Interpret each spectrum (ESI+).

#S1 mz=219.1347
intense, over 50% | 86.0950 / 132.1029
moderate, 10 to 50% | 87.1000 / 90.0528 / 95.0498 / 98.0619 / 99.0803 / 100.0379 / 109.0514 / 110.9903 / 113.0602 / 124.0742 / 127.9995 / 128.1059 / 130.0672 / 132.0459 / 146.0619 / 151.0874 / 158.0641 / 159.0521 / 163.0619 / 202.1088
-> Ion formula probably C9H19N2O4+. Retention time: 0.6 min.

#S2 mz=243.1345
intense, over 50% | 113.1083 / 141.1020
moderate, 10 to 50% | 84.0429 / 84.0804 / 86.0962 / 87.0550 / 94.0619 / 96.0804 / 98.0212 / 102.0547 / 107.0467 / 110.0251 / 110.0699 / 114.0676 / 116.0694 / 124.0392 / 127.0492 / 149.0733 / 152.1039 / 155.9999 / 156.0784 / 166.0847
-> Ion formula probably C11H19N2O4+. Likely class: Carboxylic acids and derivatives. Estimated probability 0.52. Retention time: 0.6 min.
Assigned peaks: 141.1020 C7H13N2O+; 127.0492 C5H7N2O2+; 124.0392 C6H6NO2+; 116.0694 C5H10NO2+; 113.1083 C6H13N2+; 102.0547 C4H8NO2+; 96.0804 C6H10N+; 87.0550 C3H7N2O+; 86.0962 C5H12N+; 84.0804 C5H10N+

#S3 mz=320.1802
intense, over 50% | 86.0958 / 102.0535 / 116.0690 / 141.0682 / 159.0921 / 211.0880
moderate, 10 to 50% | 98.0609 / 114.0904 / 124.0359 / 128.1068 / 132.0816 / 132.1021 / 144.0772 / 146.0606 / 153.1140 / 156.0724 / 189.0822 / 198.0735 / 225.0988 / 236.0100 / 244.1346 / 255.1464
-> Low-mass fragments fit 132.0816 C9H10N+, 98.0609 C5H8NO+, 86.0958 C5H12N+. No confident formula. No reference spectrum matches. Retention time: 0.8 min.

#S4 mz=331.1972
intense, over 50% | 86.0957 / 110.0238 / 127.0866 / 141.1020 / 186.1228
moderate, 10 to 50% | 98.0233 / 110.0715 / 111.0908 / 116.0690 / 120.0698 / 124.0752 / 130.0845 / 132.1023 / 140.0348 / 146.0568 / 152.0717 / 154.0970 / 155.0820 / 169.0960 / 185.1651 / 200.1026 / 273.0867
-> [M+H]+ of C14H26N4O5; a weak lead is Asn-Val-Val, CC(C)C(NC(=O)C(NC(=O)C(N)CC(N)=O)C(C)C)C(=O)O or something close to it. This scan alone may not settle the call. Estimated probability 0.52. Retention time: 0.8 min.
Chance of each structure for C14H26N4O5 [M+H]+: Asn-Val-Val, CC(C)C(NC(=O)C(NC(=O)C(N)CC(N)=O)C(C)C)C(=O)O 0.52; something else 0.48
Assigned peaks: 200.1026 C8H14N3O3+; 186.1228 C8H16N3O2+; 185.1651 C10H21N2O+; 169.0960 C8H13N2O2+; 155.0820 C7H11N2O2+; 154.0970 C7H12N3O+; 152.0717 C8H10NO2+; 146.0568 C4H8N3O3+; 141.1020 C7H13N2O+; 140.0348 C6H6NO3+; 132.1023 C6H14NO2+; 127.0866 C6H11N2O+; 124.0752 C7H10NO+; 111.0908 C6H11N2+; 110.0715 C5H8N3+; 110.0238 C5H4NO2+; 98.0233 C4H4NO2+; 86.0957 C5H12N+

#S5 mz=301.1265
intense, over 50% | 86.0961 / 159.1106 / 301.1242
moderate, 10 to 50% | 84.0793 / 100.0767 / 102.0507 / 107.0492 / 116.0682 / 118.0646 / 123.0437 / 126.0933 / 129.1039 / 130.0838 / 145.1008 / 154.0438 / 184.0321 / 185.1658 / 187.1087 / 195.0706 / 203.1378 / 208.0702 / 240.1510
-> Low-mass fragments fit 145.1008 C11H13+, 100.0767 C5H10NO+, 86.0961 C5H12N+. No confident formula. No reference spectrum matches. Retention time: 0.9 min.

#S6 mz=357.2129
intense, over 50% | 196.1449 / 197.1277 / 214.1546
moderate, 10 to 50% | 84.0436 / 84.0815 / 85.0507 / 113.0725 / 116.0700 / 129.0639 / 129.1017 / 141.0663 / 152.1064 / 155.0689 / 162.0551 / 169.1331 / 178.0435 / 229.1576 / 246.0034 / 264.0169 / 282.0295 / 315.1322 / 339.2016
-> Ion formula probably C16H29N4O5+. Estimated probability 0.52. Retention time: 1.7 min.
Chance of each structure for C16H28N4O5 [M+H]+: Gln-Leu-Pro, CC(C)CC(NC(=O)C(N)CCC(N)=O)C(=O)N1CCCC1C(=O)O 0.13; Leu-Gln-Pro, CC(C)CC(N)C(=O)NC(CCC(N)=O)C(=O)N1CCCC1C(=O)O 0.07; Gln-Ile-Pro, CCC(C)C(NC(=O)C(N)CCC(N)=O)C(=O)N1CCCC1C(=O)O 0.07; Ile-Gln-Pro, CCC(C)C(N)C(=O)NC(CCC(N)=O)C(=O)N1CCCC1C(=O)O 0.04; something else 0.69
Assigned peaks: 339.2016 C16H27N4O4+ (loss of H2O); 214.1546 C10H20N3O2+; 197.1277 C10H17N2O2+; 196.1449 C10H18N3O+; 169.1331 C9H17N2O+; 162.0551 C9H8NO2+; 152.1064 C9H14NO+; 141.0663 C6H9N2O2+; 129.1017 C6H13N2O+; 116.0700 C5H10NO2+; 84.0815 C5H10N+; 84.0436 C4H6NO+

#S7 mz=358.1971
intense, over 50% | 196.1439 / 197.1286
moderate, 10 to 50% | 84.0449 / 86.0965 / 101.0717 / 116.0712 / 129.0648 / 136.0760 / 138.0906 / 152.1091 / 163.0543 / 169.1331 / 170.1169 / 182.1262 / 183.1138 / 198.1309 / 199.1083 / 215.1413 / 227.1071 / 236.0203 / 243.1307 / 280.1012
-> Neutral losses: C6H10O5 to 196.1439. Low-mass fragments fit 116.0712 C5H10NO2+, 101.0717 C4H9N2O+, 86.0965 C5H12N+, 84.0449 C4H6NO+. No confident formula. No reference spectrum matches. Retention time: 2.0 min.

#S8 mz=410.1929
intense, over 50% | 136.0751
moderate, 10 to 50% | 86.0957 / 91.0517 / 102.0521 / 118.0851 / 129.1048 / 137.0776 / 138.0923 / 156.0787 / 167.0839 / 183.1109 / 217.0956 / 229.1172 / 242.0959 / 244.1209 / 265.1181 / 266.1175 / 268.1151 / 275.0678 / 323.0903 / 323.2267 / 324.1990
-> Low-mass fragments fit 138.0923 C8H12NO+, 118.0851 C5H12NO2+, 86.0957 C5H12N+. No confident formula. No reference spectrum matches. Retention time: 2.3 min.

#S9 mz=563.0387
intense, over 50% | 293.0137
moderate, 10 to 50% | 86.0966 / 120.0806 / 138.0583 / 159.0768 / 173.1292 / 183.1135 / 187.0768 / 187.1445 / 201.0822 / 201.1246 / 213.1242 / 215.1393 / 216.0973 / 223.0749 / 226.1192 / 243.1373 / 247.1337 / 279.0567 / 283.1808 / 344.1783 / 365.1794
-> Low-mass fragments fit 120.0806 C8H10N+, 86.0966 C5H12N+. No confident formula. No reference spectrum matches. Retention time: 2.7 min.

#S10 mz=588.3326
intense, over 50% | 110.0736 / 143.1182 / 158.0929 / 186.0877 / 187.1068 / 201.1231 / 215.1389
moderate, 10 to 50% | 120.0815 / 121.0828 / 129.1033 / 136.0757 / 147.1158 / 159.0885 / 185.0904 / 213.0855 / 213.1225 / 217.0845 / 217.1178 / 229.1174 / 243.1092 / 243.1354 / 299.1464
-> Low-mass fragments fit 129.1033 C6H13N2O+, 120.0815 C8H10N+. No confident formula. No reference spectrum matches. Retention time: 3.2 min.

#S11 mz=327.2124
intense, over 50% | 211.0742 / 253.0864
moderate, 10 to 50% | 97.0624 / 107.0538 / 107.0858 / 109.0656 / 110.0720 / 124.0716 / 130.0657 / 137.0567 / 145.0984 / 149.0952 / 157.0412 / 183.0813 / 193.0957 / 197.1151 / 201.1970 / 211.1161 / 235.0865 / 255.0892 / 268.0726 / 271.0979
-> Low-mass fragments fit 109.0656 C7H9O+, 107.0858 C8H11+. No confident formula. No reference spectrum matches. Retention time: 4.2 min.

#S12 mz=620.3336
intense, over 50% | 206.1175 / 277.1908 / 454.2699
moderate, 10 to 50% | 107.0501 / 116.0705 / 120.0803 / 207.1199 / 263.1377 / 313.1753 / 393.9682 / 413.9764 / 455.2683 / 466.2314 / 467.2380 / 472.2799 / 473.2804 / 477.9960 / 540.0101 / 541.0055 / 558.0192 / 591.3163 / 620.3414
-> Low-mass fragments fit 116.0705 C5H10NO2+, 107.0501 C7H7O+. No confident formula. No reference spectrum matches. Retention time: 4.2 min.

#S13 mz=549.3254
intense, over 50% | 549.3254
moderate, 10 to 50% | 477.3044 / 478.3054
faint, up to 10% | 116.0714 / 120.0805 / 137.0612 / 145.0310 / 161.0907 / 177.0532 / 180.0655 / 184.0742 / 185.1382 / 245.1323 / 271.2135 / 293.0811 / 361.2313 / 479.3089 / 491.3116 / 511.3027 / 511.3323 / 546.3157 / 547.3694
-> Low-mass fragments fit 161.0907 C6H13N2O3+, 120.0805 C8H10N+, 116.0714 C5H10NO2+. No confident formula. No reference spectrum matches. Retention time: 4.8 min.

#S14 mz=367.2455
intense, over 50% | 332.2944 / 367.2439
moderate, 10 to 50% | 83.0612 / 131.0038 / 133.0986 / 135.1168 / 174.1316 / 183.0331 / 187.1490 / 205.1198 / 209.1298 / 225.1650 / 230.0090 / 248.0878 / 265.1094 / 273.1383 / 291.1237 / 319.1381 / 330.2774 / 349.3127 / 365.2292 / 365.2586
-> Low-mass fragments fit 135.1168 C10H15+, 83.0612 C4H7N2+. No confident formula. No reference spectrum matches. Retention time: 5.2 min.

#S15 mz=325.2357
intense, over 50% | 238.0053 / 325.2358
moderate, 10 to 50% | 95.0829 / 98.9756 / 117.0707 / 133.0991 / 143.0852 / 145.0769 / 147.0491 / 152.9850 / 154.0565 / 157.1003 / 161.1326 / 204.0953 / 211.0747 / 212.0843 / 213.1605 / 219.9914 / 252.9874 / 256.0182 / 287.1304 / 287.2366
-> Low-mass fragments fit 161.1326 C12H17+, 117.0707 C9H9+. No confident formula. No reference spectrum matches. Retention time: 5.6 min.

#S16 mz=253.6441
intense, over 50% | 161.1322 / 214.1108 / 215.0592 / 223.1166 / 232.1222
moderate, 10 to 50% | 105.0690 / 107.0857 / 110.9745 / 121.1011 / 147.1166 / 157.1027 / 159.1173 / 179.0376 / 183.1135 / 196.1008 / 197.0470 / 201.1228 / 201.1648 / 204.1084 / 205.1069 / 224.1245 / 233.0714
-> No confident formula. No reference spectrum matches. Retention time: 5.8 min.

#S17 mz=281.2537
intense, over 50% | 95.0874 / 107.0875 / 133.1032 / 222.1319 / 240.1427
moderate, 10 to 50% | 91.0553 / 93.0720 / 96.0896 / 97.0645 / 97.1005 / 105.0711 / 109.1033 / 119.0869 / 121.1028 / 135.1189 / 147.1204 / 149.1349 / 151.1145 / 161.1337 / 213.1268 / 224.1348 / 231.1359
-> No confident formula. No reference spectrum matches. Retention time: 6.7 min.

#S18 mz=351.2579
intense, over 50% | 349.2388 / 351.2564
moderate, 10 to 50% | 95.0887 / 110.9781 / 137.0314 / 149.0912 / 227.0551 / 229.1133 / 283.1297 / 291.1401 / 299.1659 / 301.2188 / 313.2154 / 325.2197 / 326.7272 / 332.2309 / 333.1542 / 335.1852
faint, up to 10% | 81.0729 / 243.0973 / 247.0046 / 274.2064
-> Low-mass fragments fit 149.0912 C5H13N2O3+. No confident formula. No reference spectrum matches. Retention time: 6.7 min.

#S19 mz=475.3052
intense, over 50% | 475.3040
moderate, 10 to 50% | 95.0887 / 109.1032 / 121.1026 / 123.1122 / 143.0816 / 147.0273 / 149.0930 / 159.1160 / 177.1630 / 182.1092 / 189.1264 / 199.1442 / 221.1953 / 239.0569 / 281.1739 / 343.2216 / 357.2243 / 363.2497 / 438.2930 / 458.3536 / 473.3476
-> Ion formula probably C28H43O6+. Some main peaks are unassigned, so the spectrum may be mixed. Retention time: 7.3 min.

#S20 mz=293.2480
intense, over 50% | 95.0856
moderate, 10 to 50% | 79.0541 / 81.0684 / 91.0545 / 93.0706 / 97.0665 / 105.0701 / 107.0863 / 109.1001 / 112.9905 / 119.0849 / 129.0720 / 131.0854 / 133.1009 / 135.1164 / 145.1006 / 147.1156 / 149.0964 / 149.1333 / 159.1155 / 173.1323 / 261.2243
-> Ion C19H33O2+, likely [M+H]+ of C19H32O2; structure open. Estimated probability 0.78. Retention time: 7.5 min.
Assigned peaks: 159.1155 C12H15+; 149.1333 C11H17+; 149.0964 C10H13O+; 147.1156 C11H15+; 145.1006 C11H13+; 135.1164 C10H15+; 133.1009 C10H13+; 131.0854 C10H11+; 119.0849 C9H11+; 109.1001 C8H13+; 107.0863 C8H11+; 105.0701 C8H9+; 95.0856 C7H11+; 93.0706 C7H9+; 91.0545 C7H7+; 79.0541 C6H7+

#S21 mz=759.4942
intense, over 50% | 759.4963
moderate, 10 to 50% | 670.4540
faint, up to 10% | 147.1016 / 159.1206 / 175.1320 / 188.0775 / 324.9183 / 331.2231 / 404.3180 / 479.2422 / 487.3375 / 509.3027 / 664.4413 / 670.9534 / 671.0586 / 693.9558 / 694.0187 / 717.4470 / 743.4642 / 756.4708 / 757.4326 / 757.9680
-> Neutral losses: C3H6 to 717.4470. No confident formula. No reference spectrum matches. Retention time: 7.8 min.

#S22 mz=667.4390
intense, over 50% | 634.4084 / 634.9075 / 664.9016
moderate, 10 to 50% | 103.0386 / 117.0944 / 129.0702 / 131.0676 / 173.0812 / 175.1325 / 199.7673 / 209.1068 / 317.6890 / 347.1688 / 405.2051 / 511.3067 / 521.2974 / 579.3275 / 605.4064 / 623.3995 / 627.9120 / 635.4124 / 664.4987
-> Low-mass fragments fit 129.0702 C10H9+, 103.0386 C4H7O3+. No confident formula. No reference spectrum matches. Retention time: 7.9 min.

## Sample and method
Source: Mus musculus
Mass spectrometer: maXis
Treatment: pHMO in drinking water
Treatment stage: Post-treatment
Material: feces
Method: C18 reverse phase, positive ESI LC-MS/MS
Time: day after treatment: d13
